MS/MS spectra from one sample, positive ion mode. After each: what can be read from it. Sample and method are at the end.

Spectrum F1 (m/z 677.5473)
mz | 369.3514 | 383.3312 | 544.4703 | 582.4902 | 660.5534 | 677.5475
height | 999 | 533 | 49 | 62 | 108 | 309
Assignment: Ion formula probably C45H73O4+. Confidence 0.66. Eluted at 465 s.
Peak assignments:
  m/z 369.3514 C27H45+
  m/z 383.3312 C27H43O+
  m/z 677.5475 C45H73O4+ precursor

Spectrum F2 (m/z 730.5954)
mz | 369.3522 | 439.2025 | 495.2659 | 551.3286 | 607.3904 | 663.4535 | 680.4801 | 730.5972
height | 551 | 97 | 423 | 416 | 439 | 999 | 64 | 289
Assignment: Ion formula probably C45H80NO6+. This ion alone may not settle the call. Much of the strong signal is not assigned to this ion. Eluted at 458 s.

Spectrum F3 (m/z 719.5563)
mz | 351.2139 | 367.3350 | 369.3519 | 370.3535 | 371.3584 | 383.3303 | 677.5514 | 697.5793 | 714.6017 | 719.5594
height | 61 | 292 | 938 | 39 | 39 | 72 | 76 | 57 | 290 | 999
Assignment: Ion formula probably C47H75O5+. Confidence 0.60. Eluted at 466 s.
Peak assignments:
  m/z 351.2139 C20H31O5+
  m/z 367.3350 C27H43+
  m/z 369.3519 C27H45+
  m/z 383.3303 C27H43O+
  m/z 677.5514 C45H73O4+ loss of C2H2O
  m/z 719.5594 C47H75O5+ precursor

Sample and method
Sample origin: Homo sapiens
Material: plasma
Dataset: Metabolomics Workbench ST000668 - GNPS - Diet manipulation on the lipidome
